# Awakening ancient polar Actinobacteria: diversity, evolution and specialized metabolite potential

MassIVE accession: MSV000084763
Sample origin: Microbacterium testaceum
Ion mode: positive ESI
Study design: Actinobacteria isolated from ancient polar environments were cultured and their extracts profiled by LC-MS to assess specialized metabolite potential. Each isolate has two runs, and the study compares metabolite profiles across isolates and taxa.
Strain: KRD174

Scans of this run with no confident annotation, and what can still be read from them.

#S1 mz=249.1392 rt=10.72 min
55.8989 ... 0.07, 68.0146 ... 0.07, 72.0587 ... 0.07, 78.9428 ... 0.07, 79.0154 ... 0.07, 89.9574 ... 0.11, 105.0699 ... 1.00 [C8H9+], 118.0652 ... 0.33 [C8H8N+], 125.9184 ... 0.07, 127.8377 ... 0.08, 138.0544 ... 0.10, 143.8850 ... 0.08, 145.0761 ... 0.16 [C9H9N2+], 146.0593 ... 0.09, 153.8380 ... 0.07, 158.0839 ... 0.12 [C10H10N2+•], 173.1543 ... 0.06, 174.9312 ... 0.06, 188.0710 ... 0.11, 193.1216 ... 0.09, 205.1334 ... 0.28, 216.8820 ... 0.07, 222.1277 ... 0.07 [C16H16N+ loss of HCN], 231.7443 ... 0.07, 249.1384 ... 0.58 [C17H17N2+ (precursor)]
ID: Ion formula probably C17H17N2+. Estimated probability 0.59.

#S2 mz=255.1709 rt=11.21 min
114.0914 ... 0.03, 128.1070 ... 0.23 [C7H14NO+], 210.0911 ... 0.03, 227.1750 ... 1.00 [C12H23N2O2+ loss of CO], 228.1016 ... 0.18, 228.1784 ... 0.13
ID: Ion formula probably C13H23N2O3+. Likely class: Carboxylic acids and derivatives. Estimated probability 0.73.

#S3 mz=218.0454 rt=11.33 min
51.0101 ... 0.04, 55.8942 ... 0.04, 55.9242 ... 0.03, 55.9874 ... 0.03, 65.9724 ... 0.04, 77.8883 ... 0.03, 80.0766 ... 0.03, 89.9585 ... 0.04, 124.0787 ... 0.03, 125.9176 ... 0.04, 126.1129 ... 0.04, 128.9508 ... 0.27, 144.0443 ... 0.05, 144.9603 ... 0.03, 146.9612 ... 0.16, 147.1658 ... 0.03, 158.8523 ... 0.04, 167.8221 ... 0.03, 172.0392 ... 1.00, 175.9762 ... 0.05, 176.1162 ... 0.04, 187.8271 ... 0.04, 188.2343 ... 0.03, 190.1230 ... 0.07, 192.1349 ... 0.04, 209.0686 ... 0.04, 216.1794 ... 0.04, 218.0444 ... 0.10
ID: Neutral losses: CH2O2 to 172.0392. Formula candidates: C11H8NO4+, score 0.72. Top candidate: [M+H]+ of C11H7NO4. Assuming C11H8NO4+: main product ions: 172.0392 C10H6NO2+, 144.0443 C9H6NO+. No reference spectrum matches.

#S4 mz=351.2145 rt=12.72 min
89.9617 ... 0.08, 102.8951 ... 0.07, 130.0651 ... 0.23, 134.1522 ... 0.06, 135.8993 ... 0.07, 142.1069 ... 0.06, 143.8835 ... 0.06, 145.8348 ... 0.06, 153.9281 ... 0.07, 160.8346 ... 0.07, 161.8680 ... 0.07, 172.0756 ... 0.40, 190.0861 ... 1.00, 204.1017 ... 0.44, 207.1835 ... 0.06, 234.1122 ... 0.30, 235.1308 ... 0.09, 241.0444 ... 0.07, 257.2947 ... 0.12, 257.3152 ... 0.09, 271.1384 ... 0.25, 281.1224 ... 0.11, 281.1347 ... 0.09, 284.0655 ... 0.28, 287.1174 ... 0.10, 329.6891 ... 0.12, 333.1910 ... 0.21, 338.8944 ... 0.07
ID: Low-mass fragments fit 130.0651 C9H8N+. Possible markers: 130.0651 (indole methylene). Formula candidates: C15H31N2O7+, score 0.10. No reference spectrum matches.

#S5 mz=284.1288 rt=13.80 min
120.0809 ... 0.78 [C8H10N+ phenylalanine immonium], 125.0001 ... 0.03, 130.0652 ... 0.03, 160.9764 ... 0.04, 166.0863 ... 1.00 [C9H12NO2+ (piece *NC(Cc1ccccc1)C(=O)O)], 186.9929 ... 0.02, 222.9688 ... 0.16, 238.1226 ... 0.92 [C16H16NO+ loss of CH2O2]
ID: [M+H]+ of C17H17NO3, probably O=C(Cc1ccccc1)NC(Cc1ccccc1)C(=O)O. Estimated probability 0.88.
Possible structures for C17H17NO3 [M+H]+ (probability): O=C(Cc1ccccc1)NC(Cc1ccccc1)C(=O)O 0.88; none of these 0.12

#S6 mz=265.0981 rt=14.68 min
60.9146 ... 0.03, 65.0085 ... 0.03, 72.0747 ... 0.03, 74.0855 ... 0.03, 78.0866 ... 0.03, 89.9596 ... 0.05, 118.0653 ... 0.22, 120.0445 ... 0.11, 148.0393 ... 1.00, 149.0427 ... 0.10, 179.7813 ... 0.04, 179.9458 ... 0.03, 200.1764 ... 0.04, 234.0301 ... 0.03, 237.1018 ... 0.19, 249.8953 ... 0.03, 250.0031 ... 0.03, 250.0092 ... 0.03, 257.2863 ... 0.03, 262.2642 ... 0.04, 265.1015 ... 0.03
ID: Neutral losses: CO to 237.1018. Formula candidates: C16H13N2O2+, score 0.68. Top candidate: [M+H]+ of C16H12N2O2. Assuming C16H13N2O2+: main product ions: 237.1018 C15H13N2O+, 148.0393 C8H6NO2+, 120.0445 C7H6NO+, 118.0653 C8H8N+. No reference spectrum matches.

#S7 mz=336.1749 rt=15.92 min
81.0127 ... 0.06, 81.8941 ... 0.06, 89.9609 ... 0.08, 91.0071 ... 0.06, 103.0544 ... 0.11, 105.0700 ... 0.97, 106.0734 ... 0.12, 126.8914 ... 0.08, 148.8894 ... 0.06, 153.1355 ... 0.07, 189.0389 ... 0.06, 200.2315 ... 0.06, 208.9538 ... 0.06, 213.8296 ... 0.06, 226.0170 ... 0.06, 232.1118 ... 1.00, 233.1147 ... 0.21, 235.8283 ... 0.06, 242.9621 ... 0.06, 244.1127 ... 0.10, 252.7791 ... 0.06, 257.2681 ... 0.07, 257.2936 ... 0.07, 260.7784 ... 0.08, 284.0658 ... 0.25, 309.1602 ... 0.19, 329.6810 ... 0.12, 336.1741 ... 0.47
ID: Low-mass fragments fit 105.0700 C8H9+, 103.0544 C8H7+. No formula scored well. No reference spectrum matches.

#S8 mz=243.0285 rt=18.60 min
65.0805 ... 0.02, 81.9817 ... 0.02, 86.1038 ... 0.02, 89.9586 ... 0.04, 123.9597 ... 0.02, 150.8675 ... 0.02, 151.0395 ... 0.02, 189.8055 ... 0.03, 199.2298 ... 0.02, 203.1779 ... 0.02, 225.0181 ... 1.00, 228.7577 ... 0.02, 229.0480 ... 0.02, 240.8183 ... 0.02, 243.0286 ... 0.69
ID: Neutral losses: H2O to 225.0181. Formula candidates: C8H8ClN4O3+, score 0.30. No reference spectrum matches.

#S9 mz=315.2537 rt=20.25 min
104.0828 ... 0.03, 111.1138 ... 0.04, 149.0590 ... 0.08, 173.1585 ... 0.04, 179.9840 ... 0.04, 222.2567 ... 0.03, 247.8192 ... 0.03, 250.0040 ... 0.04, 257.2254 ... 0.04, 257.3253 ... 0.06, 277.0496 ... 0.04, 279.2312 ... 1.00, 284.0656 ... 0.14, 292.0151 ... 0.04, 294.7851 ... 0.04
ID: Ion formula probably C18H35O4+.

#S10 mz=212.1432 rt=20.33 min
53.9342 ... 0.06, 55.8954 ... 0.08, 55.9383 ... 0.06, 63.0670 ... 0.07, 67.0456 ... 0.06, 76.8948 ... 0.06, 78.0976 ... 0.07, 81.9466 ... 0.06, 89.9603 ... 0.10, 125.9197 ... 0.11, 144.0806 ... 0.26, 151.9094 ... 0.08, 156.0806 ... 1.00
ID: Neutral losses: C4H8 to 156.0806, C5H8 to 144.0806. Low-mass fragments fit 156.0806 C11H10N+, 144.0806 C10H10N+. No formula scored well. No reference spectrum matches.

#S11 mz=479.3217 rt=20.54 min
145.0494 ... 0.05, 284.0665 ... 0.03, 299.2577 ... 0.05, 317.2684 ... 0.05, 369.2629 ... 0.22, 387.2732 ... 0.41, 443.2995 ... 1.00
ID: Neutral losses: 2 H2O to 443.2995. Formula candidates: C28H47O4S+, score 0.31. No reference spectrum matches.

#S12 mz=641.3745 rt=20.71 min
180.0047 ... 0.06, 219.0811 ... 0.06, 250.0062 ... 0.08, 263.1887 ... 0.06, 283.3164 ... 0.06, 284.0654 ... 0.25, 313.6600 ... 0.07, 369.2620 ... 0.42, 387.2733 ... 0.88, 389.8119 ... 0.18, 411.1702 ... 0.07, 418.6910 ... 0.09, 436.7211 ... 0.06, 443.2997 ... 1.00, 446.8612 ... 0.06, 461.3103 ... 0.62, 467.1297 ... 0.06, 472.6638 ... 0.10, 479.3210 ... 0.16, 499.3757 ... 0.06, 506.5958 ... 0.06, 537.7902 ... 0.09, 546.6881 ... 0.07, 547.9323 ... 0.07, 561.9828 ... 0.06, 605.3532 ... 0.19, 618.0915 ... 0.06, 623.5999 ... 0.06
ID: Neutral losses: 2 H2O to 605.3532, C6H10O5 to 479.3210, C6H12O6 to 461.3103. No formula scored well. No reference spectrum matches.

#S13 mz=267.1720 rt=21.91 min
74.0768 ... 0.02, 75.8966 ... 0.03, 81.9957 ... 0.03, 89.8667 ... 0.02, 89.9595 ... 0.03, 98.9843 ... 1.00 [H4O4P+], 105.8917 ... 0.02, 135.9426 ... 0.02, 142.1559 ... 0.03, 142.1867 ... 0.02, 144.0359 ... 0.03, 148.0739 ... 0.02, 155.0467 ... 0.35 [C4H12O4P+], 176.8653 ... 0.03, 185.1833 ... 0.03, 190.1653 ... 0.03, 203.0465 ... 0.03, 204.0679 ... 0.04, 211.1090 ... 0.18 [C8H20O4P+ loss of C4H8], 250.2422 ... 0.03, 257.2398 ... 0.02, 257.3143 ... 0.04
ID: Ion formula probably C12H28O4P+. This scan alone may not settle the call. Estimated probability 0.52.
Possible structures for C12H27O4P [M+H]+ (probability): Tributyl phosphate, CCCCOP(=O)(OCCCC)OCCCC 0.35; Triisobutyl phosphate, CC(C)COP(=O)(OCC(C)C)OCC(C)C 0.03; none of these 0.62

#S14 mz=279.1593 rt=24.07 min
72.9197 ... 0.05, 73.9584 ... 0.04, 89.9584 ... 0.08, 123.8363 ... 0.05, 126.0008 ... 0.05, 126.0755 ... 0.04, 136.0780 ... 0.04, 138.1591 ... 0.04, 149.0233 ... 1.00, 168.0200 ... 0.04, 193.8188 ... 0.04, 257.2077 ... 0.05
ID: Formula candidates: C16H23O4+, score 0.08. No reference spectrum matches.

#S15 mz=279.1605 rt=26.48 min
89.9568 ... 0.07, 98.0776 ... 0.04, 111.1037 ... 0.05, 119.9593 ... 0.04, 144.9161 ... 0.04, 149.0233 ... 1.00 [C8H5O3+], 173.0964 ... 0.08 [C12H13O+], 182.7785 ... 0.04, 205.0858 ... 0.08 [C12H13O3+ loss of C4H10O], 207.9838 ... 0.05, 213.2410 ... 0.05, 224.1090 ... 0.05, 247.2043 ... 0.05, 257.3139 ... 0.06, 260.1413 ... 0.04
ID: [M+H]+ of C16H22O4; a weak lead is Dibutyl phthalate, CCCCOC(=O)c1ccccc1C(=O)OCCCC or something close to it. Estimated probability 0.60.
Possible structures for C16H22O4 [M+H]+ (probability): Dibutyl phthalate, CCCCOC(=O)c1ccccc1C(=O)OCCCC 0.39; Butyl isobutyl phthalate, CCCCOC(=O)c1ccccc1C(=O)OCC(C)C 0.09; Diisobutyl phthalate, CC(C)COC(=O)c1ccccc1C(=O)OCC(C)C 0.05; none of these 0.47
